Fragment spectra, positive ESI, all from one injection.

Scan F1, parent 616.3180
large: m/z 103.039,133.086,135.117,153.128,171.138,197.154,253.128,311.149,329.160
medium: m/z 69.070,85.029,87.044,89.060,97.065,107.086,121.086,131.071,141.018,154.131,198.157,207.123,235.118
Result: Candidate ion formulas, none certain: C26H50NO15+, score 0.45. Fragments with one fitting formula: 135.117 C10H15+, 121.086 C5H13O3+, 107.086 C8H11+, 103.039 C4H7O3+, 89.060 C4H9O2+, 87.044 C4H7O2+, 85.029 C4H5O2+, 69.070 C5H9+. Often a marker: 89.060 (polyethylene glycol unit); isomers are possible. RT 2.8 min.

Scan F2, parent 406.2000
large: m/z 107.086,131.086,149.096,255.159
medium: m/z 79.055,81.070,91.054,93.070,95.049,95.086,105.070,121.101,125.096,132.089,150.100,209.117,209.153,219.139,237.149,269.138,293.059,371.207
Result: Fragments with one fitting formula: 131.086 C10H11+, 121.101 C9H13+, 107.086 C8H11+, 105.070 C8H9+, 95.086 C7H11+, 93.070 C7H9+, 91.054 C7H7+, 81.070 C6H9+, 79.055 C6H7+. RT 2.9 min.

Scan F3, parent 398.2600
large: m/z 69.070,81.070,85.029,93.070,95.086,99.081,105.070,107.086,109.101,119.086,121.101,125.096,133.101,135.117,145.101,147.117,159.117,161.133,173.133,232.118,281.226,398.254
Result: Fragments with one fitting formula: 173.133 C13H17+, 161.133 C12H17+, 159.117 C12H15+, 147.117 C11H15+, 145.101 C11H13+, 135.117 C10H15+, 133.101 C10H13+, 121.101 C9H13+, 119.086 C9H11+, 109.101 C8H13+, 107.086 C8H11+, 105.070 C8H9+, 95.086 C7H11+, 93.070 C7H9+, 85.029 C4H5O2+, 81.070 C6H9+, 69.070 C5H9+. RT 2.7 min.

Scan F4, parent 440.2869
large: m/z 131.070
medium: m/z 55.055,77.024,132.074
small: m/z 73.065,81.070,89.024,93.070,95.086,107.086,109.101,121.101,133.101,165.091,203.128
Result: Best ion formula, uncertain: C20H42NO9+. This scan alone may not settle the call. (p = 0.69). RT 2.8 min.
Fragment ions: 55.055 C4H7+; 77.024 C2H5O3+; 131.070 C6H11O3+

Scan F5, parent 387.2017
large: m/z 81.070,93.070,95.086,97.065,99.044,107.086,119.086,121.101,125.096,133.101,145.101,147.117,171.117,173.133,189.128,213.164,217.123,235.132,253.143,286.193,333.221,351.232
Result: Best ion formula, uncertain: C19H31O8+. (p = 0.70). RT 2.8 min.
Fragment ions: 81.070 C6H9+; 93.070 C7H9+; 95.086 C7H11+; 97.065 C6H9O+; 99.044 C5H7O2+; 107.086 C8H11+; 119.086 C9H11+; 121.101 C9H13+; 125.096 C8H13O+; 133.101 C10H13+; 145.101 C11H13+; 147.117 C11H15+; 171.117 C13H15+; 173.133 C13H17+; 189.128 C13H17O+; 213.164 C16H21+; 235.132 C14H19O3+; 253.143 C14H21O4+

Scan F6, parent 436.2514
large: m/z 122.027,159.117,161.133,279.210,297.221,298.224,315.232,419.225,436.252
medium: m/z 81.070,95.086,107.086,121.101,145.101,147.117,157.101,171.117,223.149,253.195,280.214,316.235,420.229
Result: Tentatively CC(=O)C1C(SCC(N)C(=O)O)CC2C3CC=C4CC(O)CCC4(C)C3CCC21C (C24H37NO4S, [M+H]+). (p = 0.54). RT 2.9 min.
Fragment ions: 81.070 C6H9+; 95.086 C7H11+; 107.086 C8H11+; 121.101 C9H13+; 122.027 C3H8NO2S+; 145.101 C11H13+; 147.117 C11H15+; 157.101 C12H13+; 159.117 C12H15+; 161.133 C12H17+; 171.117 C13H15+; 223.149 C17H19+; 253.195 C19H25+; 279.210 C21H27+; 297.221 C21H29O+; 315.232 C21H31O2+; 419.225 C24H35O4S+ loss of NH3; 436.252 C24H38NO4S+ (precursor)
Ranked candidates for C24H37NO4S [M+H]+: CC(=O)C1C(SCC(N)C(=O)O)CC2C3CC=C4CC(O)CCC4(C)C3CCC21C 0.54; none of these 0.46

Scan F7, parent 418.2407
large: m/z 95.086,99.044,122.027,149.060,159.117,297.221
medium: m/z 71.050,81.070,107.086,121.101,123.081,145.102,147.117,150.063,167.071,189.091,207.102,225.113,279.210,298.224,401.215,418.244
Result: Precursor loses NH3 to 401.215. Fragments with one fitting formula: 159.117 C12H15+, 147.117 C11H15+, 145.102 C11H13+, 121.101 C9H13+, 107.086 C8H11+, 95.086 C7H11+, 81.070 C6H9+, 71.050 C4H7O+. RT 2.9 min.

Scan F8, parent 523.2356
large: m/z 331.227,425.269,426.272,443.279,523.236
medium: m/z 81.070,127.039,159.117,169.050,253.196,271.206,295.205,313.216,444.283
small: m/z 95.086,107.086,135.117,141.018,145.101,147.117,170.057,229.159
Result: Precursor loses SO3 to 443.279. Fragments with one fitting formula: 159.117 C12H15+, 81.070 C6H9+. RT 2.8 min.

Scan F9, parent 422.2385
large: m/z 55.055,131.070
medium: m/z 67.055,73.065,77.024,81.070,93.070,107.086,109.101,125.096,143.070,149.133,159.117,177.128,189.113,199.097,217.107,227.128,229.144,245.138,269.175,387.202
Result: Best ion formula, uncertain: C19H36NO9+. RT 2.8 min.
Fragment ions: 55.055 C4H7+; 67.055 C5H7+; 73.065 C4H9O+; 77.024 C2H5O3+; 81.070 C6H9+; 93.070 C7H9+; 107.086 C8H11+; 109.101 C8H13+; 125.096 C8H13O+; 131.070 C6H11O3+; 143.070 C7H11O3+; 149.133 C11H17+; 159.117 C12H15+; 177.128 C12H17O+; 189.113 C9H17O4+; 199.097 C10H15O4+; 217.107 C10H17O5+; 227.128 C12H19O4+; 229.144 C12H21O4+; 245.138 C12H21O5+; 269.175 C15H25O4+; 387.202 C19H31O8+ loss of H2O + NH3

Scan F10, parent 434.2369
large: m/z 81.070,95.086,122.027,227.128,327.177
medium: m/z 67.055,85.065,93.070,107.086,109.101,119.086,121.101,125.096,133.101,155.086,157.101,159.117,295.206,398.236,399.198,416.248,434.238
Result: Ion C24H36NO4S+, likely [M+H]+ of C24H35NO4S; structure open. (p = 0.72). RT 2.8 min.
Fragment ions: 67.055 C5H7+; 81.070 C6H9+; 85.065 C5H9O+; 93.070 C7H9+; 95.086 C7H11+; 107.086 C8H11+; 109.101 C8H13+; 119.086 C9H11+; 121.101 C9H13+; 122.027 C3H8NO2S+; 125.096 C8H13O+; 133.101 C10H13+; 155.086 C12H11+; 157.101 C12H13+; 159.117 C12H15+; 227.128 C12H19O4+; 295.206 C21H27O+; 327.177 C21H27OS+; 399.198 C24H31O3S+ loss of H2O + NH3; 434.238 C24H36NO4S+ (precursor)
Ranked candidates for C24H35NO4S [M+H]+: CC(=O)C1CCC2C3CCC4CC5(CCC4(C)C3C(=O)CC12C)NC(C(=O)O)CS5 0.13; CC(=O)C1CCC2C3CCC4=CC(=O)CC(SCC(N)C(=O)O)C4(C)C3CCC12C (in silico) 0.07; none of these 0.80

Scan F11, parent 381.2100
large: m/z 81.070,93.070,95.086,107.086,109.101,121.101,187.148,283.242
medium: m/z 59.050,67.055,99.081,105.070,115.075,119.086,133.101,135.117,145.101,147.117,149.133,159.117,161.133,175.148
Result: Candidate ion formulas, none certain: C21H33O4S+, score 0.68. If right, neutral C21H32O4S, [M+H]+. If C21H33O4S+: fragments: 283.242 C21H31+, 187.148 C14H19+, 175.148 C13H19+, 161.133 C12H17+, 159.117 C12H15+, 149.133 C11H17+, 147.117 C11H15+, 145.101 C11H13+, 135.117 C10H15+, 133.101 C10H13+, 121.101 C9H13+, 119.086 C9H11+, 115.075 C6H11O2+, 109.101 C8H13+, 107.086 C8H11+, 105.070 C8H9+, 99.081 C6H11O+, 95.086 C7H11+, 93.070 C7H9+, 81.070 C6H9+, 67.055 C5H7+, 59.050 C3H7O+. RT 2.7 min.

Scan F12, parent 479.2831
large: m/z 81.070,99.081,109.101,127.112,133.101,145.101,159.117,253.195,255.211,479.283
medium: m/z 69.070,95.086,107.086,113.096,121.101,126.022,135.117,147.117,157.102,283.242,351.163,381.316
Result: Best ion formula, uncertain: C27H43O5S+. (p = 0.56). RT 2.8 min.
Fragment ions: 69.070 C5H9+; 81.070 C6H9+; 95.086 C7H11+; 99.081 C6H11O+; 107.086 C8H11+; 109.101 C8H13+; 113.096 C7H13O+; 121.101 C9H13+; 127.112 C8H15O+; 133.101 C10H13+; 135.117 C10H15+; 145.101 C11H13+; 147.117 C11H15+; 157.102 C12H13+; 159.117 C12H15+; 253.195 C19H25+; 255.211 C19H27+; 283.242 C21H31+; 351.163 C19H27O4S+; 381.316 C27H41O+ loss of H2O4S; 479.283 C27H43O5S+ (precursor)

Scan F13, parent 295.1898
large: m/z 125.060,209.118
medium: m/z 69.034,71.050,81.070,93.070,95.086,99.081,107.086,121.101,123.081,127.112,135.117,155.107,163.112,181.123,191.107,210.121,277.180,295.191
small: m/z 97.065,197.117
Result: Ion C17H27O4+, likely [M+H]+ of C17H26O4; structure open. (p = 0.87). RT 2.8 min.
Fragment ions: 69.034 C4H5O+; 71.050 C4H7O+; 81.070 C6H9+; 93.070 C7H9+; 95.086 C7H11+; 97.065 C6H9O+; 99.081 C6H11O+; 107.086 C8H11+; 121.101 C9H13+; 123.081 C8H11O+; 125.060 C7H9O2+; 127.112 C8H15O+; 135.117 C10H15+; 155.107 C9H15O2+; 163.112 C11H15O+; 181.123 C11H17O2+; 191.107 C12H15O2+; 197.117 C11H17O3+ loss of C6H10O; 209.118 C12H17O3+ loss of C5H10O; 277.180 C17H25O3+ loss of H2O; 295.191 C17H27O4+ (precursor)

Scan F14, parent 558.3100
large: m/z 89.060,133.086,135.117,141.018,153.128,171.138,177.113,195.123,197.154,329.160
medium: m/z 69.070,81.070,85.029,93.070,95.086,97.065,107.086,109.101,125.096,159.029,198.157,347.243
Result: Best ion formula, uncertain: C24H48NO13+. (p = 0.80). RT 2.8 min.
Fragment ions: 69.070 C5H9+; 81.070 C6H9+; 85.029 C4H5O2+; 89.060 C4H9O2+; 93.070 C7H9+; 95.086 C7H11+; 97.065 C6H9O+; 107.086 C8H11+; 109.101 C8H13+; 125.096 C8H13O+; 133.086 C6H13O3+; 135.117 C10H15+; 141.018 C6H5O4+; 153.128 C10H17O+; 159.029 C6H7O5+; 171.138 C10H19O2+; 177.113 C8H17O4+; 195.123 C8H19O5+; 197.154 C12H21O2+; 347.243 C18H35O6+

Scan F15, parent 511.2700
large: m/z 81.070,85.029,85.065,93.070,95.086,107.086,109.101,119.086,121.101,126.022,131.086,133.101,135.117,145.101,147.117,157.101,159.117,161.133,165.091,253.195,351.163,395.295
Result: Best ion formula, uncertain: C27H43O7S+. (p = 0.51). RT 2.7 min.
Fragment ions: 81.070 C6H9+; 85.029 C4H5O2+; 85.065 C5H9O+; 93.070 C7H9+; 95.086 C7H11+; 107.086 C8H11+; 109.101 C8H13+; 119.086 C9H11+; 121.101 C9H13+; 131.086 C10H11+; 133.101 C10H13+; 135.117 C10H15+; 145.101 C11H13+; 147.117 C11H15+; 157.101 C12H13+; 159.117 C12H15+; 161.133 C12H17+; 165.091 C10H13O2+; 253.195 C19H25+; 351.163 C19H27O4S+

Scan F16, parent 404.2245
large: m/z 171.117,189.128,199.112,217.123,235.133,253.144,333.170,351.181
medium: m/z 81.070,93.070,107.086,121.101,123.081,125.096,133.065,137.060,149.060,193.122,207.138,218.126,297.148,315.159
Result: Fragments with one fitting formula: 171.117 C13H15+, 121.101 C9H13+, 107.086 C8H11+, 93.070 C7H9+, 81.070 C6H9+. RT 2.7 min.

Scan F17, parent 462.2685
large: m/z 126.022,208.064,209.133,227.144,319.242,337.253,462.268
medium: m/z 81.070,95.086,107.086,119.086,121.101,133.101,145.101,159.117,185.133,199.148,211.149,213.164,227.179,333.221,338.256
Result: Best ion formula, uncertain: C26H40NO4S+. (p = 0.64). RT 2.7 min.
Fragment ions: 81.070 C6H9+; 95.086 C7H11+; 107.086 C8H11+; 119.086 C9H11+; 121.101 C9H13+; 126.022 C2H8NO3S+; 133.101 C10H13+; 145.101 C11H13+; 159.117 C12H15+; 185.133 C14H17+; 199.148 C15H19+; 208.064 C7H14NO4S+; 209.133 C16H17+; 211.149 C16H19+; 213.164 C16H21+; 227.144 C16H19O+; 227.179 C17H23+; 319.242 C24H31+; 333.221 C24H29O+; 337.253 C24H33O+; 462.268 C26H40NO4S+ (precursor)

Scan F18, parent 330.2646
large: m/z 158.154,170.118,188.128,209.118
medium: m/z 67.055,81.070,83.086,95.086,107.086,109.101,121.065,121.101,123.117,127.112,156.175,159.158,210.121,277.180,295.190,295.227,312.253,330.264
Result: Ion C18H36NO4+, likely [M+H]+ of C18H35NO4; structure open. (p = 0.74). RT 2.9 min.
Fragment ions: 67.055 C5H7+; 81.070 C6H9+; 83.086 C6H11+; 95.086 C7H11+; 107.086 C8H11+; 109.101 C8H13+; 121.065 C8H9O+; 121.101 C9H13+; 123.117 C9H15+; 127.112 C8H15O+; 156.175 C10H22N+; 158.154 C9H20NO+; 170.118 C9H16NO2+; 188.128 C9H18NO3+; 295.227 C18H31O3+ loss of H2O + NH3; 312.253 C18H34NO3+ loss of H2O; 330.264 C18H36NO4+ (precursor)

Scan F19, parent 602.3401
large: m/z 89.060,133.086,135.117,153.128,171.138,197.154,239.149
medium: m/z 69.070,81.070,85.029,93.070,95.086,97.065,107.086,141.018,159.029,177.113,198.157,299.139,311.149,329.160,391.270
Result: Candidate ion formulas, none certain: C26H52NO14+, score 0.13. Fragments with one fitting formula: 135.117 C10H15+, 107.086 C8H11+, 95.086 C7H11+, 93.070 C7H9+, 89.060 C4H9O2+, 85.029 C4H5O2+, 81.070 C6H9+, 69.070 C5H9+. Often a marker: 89.060 (polyethylene glycol unit); isomers are possible. RT 2.8 min.

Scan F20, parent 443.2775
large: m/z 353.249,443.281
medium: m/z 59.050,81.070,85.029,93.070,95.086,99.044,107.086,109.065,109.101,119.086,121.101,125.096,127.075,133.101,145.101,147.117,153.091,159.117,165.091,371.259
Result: Best ion formula, uncertain: C27H39O5+. This scan alone may not settle the call. (p = 0.73). RT 2.8 min.
Fragment ions: 59.050 C3H7O+; 81.070 C6H9+; 85.029 C4H5O2+; 93.070 C7H9+; 95.086 C7H11+; 99.044 C5H7O2+; 107.086 C8H11+; 109.065 C7H9O+; 109.101 C8H13+; 119.086 C9H11+; 121.101 C9H13+; 125.096 C8H13O+; 127.075 C7H11O2+; 133.101 C10H13+; 145.101 C11H13+; 147.117 C11H15+; 153.091 C9H13O2+; 159.117 C12H15+; 165.091 C10H13O2+; 353.249 C24H33O2+ loss of C3H6O3; 371.259 C24H35O3+ loss of C3H4O2; 443.281 C27H39O5+ (precursor)

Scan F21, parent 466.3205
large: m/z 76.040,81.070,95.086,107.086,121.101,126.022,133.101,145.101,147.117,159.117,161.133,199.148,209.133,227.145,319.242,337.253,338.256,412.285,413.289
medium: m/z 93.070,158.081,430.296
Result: Tentatively glycocholic acid, CC(CCC(=O)NCC(=O)O)C1CCC2C3C(O)CC4CC(O)CCC4(C)C3CC(O)C12C (C26H43NO6, [M+H]+). Likely class: Steroids and steroid derivatives. (p = 0.54). RT 2.8 min.
Fragment ions: 76.040 C2H6NO2+; 81.070 C6H9+; 93.070 C7H9+; 95.086 C7H11+; 107.086 C8H11+; 121.101 C9H13+; 133.101 C10H13+; 145.101 C11H13+; 147.117 C11H15+; 158.081 C7H12NO3+; 159.117 C12H15+; 161.133 C12H17+; 199.148 C15H19+; 209.133 C16H17+; 227.145 C16H19O+; 319.242 C24H31+; 337.253 C24H33O+; 412.285 C26H38NO3+ loss of 3 H2O; 430.296 C26H40NO4+ loss of 2 H2O
Ranked candidates for C26H43NO6 [M+H]+: glycocholic acid, CC(CCC(=O)NCC(=O)O)C1CCC2C3C(O)CC4CC(O)CCC4(C)C3CC(O)C12C 0.54; CC(CCC(=O)NCC(=O)O)C1CCC2C3(O)CCC4CC(O)CCC4(C)C3CC(O)C12C 0.07; glycohyocholic acid, CC(CCC(=O)NCC(=O)O)C1CCC2C3C(O)C(O)C4CC(O)CCC4(C)C3CCC12C 0.06; none of these 0.33

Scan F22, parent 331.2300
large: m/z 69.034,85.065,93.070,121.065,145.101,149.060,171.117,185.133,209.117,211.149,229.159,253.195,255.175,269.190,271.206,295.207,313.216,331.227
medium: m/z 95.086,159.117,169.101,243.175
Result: Best ion formula, uncertain: C21H31O3+. (p = 0.80). RT 2.8 min.
Fragment ions: 69.034 C4H5O+; 85.065 C5H9O+; 93.070 C7H9+; 95.086 C7H11+; 121.065 C8H9O+; 145.101 C11H13+; 149.060 C9H9O2+; 159.117 C12H15+; 169.101 C13H13+; 171.117 C13H15+; 185.133 C14H17+; 209.117 C12H17O3+; 211.149 C16H19+; 229.159 C16H21O+; 243.175 C17H23O+ loss of C4H8O2; 253.195 C19H25+ loss of C2H6O3; 255.175 C18H23O+ loss of C3H8O2; 269.190 C19H25O+ loss of C2H6O2; 271.206 C19H27O+ loss of C2H4O2; 295.207 C21H27O+ loss of 2 H2O; 313.216 C21H29O2+ loss of H2O; 331.227 C21H31O3+ (precursor)

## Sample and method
Source: Homo sapiens
Mass spectrometer: Q Exactive
Time: day 5
Material: feces
Method: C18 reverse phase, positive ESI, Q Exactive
Extract: ethanol-water (9:1)
MassIVE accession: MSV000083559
